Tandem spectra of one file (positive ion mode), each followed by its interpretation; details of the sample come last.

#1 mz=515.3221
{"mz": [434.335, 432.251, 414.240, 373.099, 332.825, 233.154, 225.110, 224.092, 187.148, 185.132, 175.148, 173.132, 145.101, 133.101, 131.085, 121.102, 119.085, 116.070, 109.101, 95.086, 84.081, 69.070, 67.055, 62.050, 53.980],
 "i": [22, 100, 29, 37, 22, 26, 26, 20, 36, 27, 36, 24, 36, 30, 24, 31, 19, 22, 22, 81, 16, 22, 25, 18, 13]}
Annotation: Low-mass fragments fit 173.132 C13H17+, 145.101 C11H13+, 131.085 C10H11+, 119.085 C9H11+, 116.070 C5H10NO2+, 109.101 C8H13+, 95.086 C7H11+, 84.081 C5H10N+, 69.070 C5H9+, 67.055 C5H7+. Commonly read as 84.081 (lysine or pipecolate immonium), though other structures fit. Retention time: 278 s.

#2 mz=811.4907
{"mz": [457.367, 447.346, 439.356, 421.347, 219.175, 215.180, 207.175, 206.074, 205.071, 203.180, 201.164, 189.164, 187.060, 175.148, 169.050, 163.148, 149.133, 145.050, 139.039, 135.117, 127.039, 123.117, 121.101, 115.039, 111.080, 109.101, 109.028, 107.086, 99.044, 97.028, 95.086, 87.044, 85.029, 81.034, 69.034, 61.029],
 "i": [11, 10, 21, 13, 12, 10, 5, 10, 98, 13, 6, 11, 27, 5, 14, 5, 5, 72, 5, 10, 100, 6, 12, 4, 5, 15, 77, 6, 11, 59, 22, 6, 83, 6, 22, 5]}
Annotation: Low-mass fragments fit 163.148 C12H19+, 139.039 C7H7O3+, 135.117 C10H15+, 123.117 C9H15+, 109.101 C8H13+, 107.086 C8H11+, 95.086 C7H11+, 87.044 C4H7O2+, 85.029 C4H5O2+, 81.034 C5H5O+, 69.034 C4H5O+. Retention time: 264 s.

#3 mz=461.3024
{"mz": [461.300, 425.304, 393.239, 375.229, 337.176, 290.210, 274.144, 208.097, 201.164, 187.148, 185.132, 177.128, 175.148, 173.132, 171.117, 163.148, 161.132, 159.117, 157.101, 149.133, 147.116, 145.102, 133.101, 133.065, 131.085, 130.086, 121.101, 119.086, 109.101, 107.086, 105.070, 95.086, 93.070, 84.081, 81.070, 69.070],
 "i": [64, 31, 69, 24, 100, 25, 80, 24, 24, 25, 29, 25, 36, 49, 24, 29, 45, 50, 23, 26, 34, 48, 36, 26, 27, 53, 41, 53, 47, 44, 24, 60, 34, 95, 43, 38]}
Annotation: Precursor loses C5H8 to 393.239. Low-mass fragments fit 173.132 C13H17+, 171.117 C13H15+, 163.148 C12H19+, 161.132 C12H17+, 159.117 C12H15+, 157.101 C12H13+, 149.133 C11H17+, 147.116 C11H15+, 145.102 C11H13+, 131.085 C10H11+, 119.086 C9H11+, 109.101 C8H13+, 107.086 C8H11+, 105.070 C8H9+, 95.086 C7H11+, 93.070 C7H9+, 84.081 C5H10N+, 81.070 C6H9+, 69.070 C5H9+. Commonly read as 84.081 (lysine or pipecolate immonium), though other structures fit. Formula candidates: C26H41N2O5+ (score 0.10, explains 100%). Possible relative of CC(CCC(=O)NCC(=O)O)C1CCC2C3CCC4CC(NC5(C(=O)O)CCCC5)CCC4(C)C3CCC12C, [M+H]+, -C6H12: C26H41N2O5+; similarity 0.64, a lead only. Retention time: 245 s.

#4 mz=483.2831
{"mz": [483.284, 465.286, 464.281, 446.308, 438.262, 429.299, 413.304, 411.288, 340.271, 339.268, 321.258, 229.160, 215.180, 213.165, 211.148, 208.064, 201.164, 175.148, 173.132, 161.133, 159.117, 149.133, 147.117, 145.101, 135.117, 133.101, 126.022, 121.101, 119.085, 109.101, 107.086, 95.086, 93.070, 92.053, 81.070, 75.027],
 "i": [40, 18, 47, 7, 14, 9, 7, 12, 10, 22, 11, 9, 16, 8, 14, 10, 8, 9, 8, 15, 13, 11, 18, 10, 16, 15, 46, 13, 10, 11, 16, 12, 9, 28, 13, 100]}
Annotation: The ion is C26H40N2NaO5+. This ion alone may not settle the call. Confidence 0.95. Retention time: 244 s.
Annotated peaks: 81.070 = C6H9+; 93.070 = C7H9+; 95.086 = C7H11+; 107.086 = C8H11+; 109.101 = C8H13+; 119.085 = C9H11+; 135.117 = C10H15+; 145.101 = C11H13+; 147.117 = C11H15+; 149.133 = C11H17+; 159.117 = C12H15+; 161.133 = C12H17+; 173.132 = C13H17+; 175.148 = C13H19+; 201.164 = C15H21+; 211.148 = C16H19+; 213.165 = C16H21+; 215.180 = C16H23+; 229.160 = C16H21O+; 321.258 = C24H33+; 339.268 = C24H35O+; 411.288 = C25H40NaO3+ (loss of CN2O2); 438.262 = C25H37NNaO4+ (loss of CH3NO); 483.284 = C26H40N2NaO5+ precursor

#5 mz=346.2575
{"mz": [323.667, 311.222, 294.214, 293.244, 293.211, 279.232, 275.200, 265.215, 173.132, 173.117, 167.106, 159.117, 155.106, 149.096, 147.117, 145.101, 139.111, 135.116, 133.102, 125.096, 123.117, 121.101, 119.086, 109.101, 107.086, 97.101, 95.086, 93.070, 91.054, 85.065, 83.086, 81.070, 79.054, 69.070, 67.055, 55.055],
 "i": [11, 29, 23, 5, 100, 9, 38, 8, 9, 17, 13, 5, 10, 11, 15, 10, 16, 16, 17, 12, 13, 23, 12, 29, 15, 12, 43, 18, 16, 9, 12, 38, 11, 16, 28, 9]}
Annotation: Tentatively the lipid FA 18:2;O3 (C18H32O5, [M+NH4]+). Confidence 0.68. Retention time: 273 s.
Annotated peaks: 55.055 = C4H7+; 67.055 = C5H7+; 69.070 = C5H9+; 79.054 = C6H7+; 81.070 = C6H9+; 83.086 = C6H11+; 85.065 = C5H9O+; 91.054 = C7H7+; 93.070 = C7H9+; 95.086 = C7H11+; 97.101 = C7H13+; 107.086 = C8H11+; 109.101 = C8H13+; 119.086 = C9H11+; 123.117 = C9H15+; 125.096 = C8H13O+; 135.116 = C10H15+; 139.111 = C9H15O+; 145.101 = C11H13+; 147.117 = C11H15+; 149.096 = C10H13O+; 155.106 = C9H15O2+; 159.117 = C12H15+; 167.106 = C10H15O2+; 173.117 = C9H17O3+; 173.132 = C13H17+; 265.215 = C17H29O2+ (loss of CH7NO3); 275.200 = C18H27O2+ (loss of H9NO3); 293.211 = C18H29O3+ (loss of 2 H2O + NH3); 311.222 = C18H31O4+ (loss of H2O + NH3)

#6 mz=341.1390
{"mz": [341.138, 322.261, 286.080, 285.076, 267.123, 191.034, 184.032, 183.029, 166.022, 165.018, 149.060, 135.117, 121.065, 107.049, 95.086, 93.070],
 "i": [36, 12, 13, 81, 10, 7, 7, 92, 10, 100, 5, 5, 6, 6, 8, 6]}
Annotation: Likely 6-Prenylnaringenin, CC(C)=CCc1c(O)cc2c(c1O)C(=O)CC(c1ccc(O)cc1)O2 or a close isomer (C20H20O5, [M+H]+). Likely class: Flavonoids. Confidence 0.88. Retention time: 279 s.
Ranked candidates for C20H20O5 [M+H]+: 8-Prenylnaringenin, CC(C)=CCc1c(O)cc(O)c2c1OC(c1ccc(O)cc1)CC2=O, p=30%; 6-Prenylnaringenin, CC(C)=CCc1c(O)cc2c(c1O)C(=O)CC(c1ccc(O)cc1)O2, p=21%; other, p=49%
Annotated peaks: 93.070 = C7H9+; 95.086 = C7H11+; 107.049 = C7H7O+; 121.065 = C8H9O+; 135.117 = C10H15+; 149.060 = C9H9O2+; 165.018 = C8H5O4+; 183.029 = C8H7O5+; 191.034 = C10H7O4+; 285.076 = C16H13O5+ (loss of C4H8); 341.138 = C20H21O5+ precursor

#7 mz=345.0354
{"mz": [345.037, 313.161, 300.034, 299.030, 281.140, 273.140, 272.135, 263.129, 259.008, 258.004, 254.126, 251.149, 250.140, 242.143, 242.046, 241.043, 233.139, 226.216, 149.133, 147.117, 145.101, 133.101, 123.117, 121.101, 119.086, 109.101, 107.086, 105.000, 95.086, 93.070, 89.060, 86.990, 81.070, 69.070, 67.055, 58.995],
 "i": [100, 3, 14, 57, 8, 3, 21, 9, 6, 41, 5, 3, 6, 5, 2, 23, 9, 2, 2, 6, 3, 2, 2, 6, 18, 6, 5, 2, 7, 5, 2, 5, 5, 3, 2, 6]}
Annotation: Ion C16H13N2O3S2+, likely [M+H]+ of C16H12N2O3S2; structure open. Confidence 0.89. Retention time: 260 s.
Ranked candidates for C16H12N2O3S2 [M+H]+: O=C(O)C1CSC(C2=NC3=CC(C=c4cc(O)ccc4=C3)S2)=N1, p=8%; COc1ccc2c(ccc3nc(C4=NC(C(=O)O)CS4)sc32)c1 (in silico), p=5%; other, p=87%
Annotated peaks: 58.995 = C2H3S+; 86.990 = C3H3OS+; 105.000 = C3H5O2S+; 241.043 = C13H9N2OS+; 258.004 = C13H8NOS2+ (loss of C3H5NO2); 299.030 = C15H11N2OS2+ (loss of CH2O2); 345.037 = C16H13N2O3S2+ precursor

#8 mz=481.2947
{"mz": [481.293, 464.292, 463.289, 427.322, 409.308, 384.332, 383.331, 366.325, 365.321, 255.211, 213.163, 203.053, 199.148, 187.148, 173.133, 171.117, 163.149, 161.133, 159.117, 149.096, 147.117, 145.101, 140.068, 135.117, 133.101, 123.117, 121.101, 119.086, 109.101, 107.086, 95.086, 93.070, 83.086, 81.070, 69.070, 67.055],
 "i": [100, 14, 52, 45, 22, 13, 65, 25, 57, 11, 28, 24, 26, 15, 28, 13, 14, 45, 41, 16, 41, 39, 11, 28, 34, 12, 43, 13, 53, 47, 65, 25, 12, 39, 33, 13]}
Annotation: Ion formula probably C28H42NaO5+. This ion alone may not settle the call. Confidence 0.53. Retention time: 277 s.
Annotated peaks: 67.055 = C5H7+; 69.070 = C5H9+; 81.070 = C6H9+; 83.086 = C6H11+; 93.070 = C7H9+; 95.086 = C7H11+; 107.086 = C8H11+; 109.101 = C8H13+; 119.086 = C9H11+; 123.117 = C9H15+; 135.117 = C10H15+; 145.101 = C11H13+; 147.117 = C11H15+; 149.096 = C10H13O+; 159.117 = C12H15+; 161.133 = C12H17+; 163.149 = C12H19+; 171.117 = C13H15+; 173.133 = C13H17+; 187.148 = C14H19+; 199.148 = C15H19+; 213.163 = C16H21+; 255.211 = C19H27+; 409.308 = C26H42NaO2+ (loss of C2O3); 481.293 = C28H42NaO5+ precursor

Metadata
Source: Mus musculus
MS platform: Q Exactive
Study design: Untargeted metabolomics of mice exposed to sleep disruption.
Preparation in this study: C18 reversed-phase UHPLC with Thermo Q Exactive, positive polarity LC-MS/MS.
Strain: C57BL/6N
Method: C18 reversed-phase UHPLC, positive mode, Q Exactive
Treatment: sleep disruption (group not specified)
Data set: ONR MouseStudy
Keywords: Sleep disruption
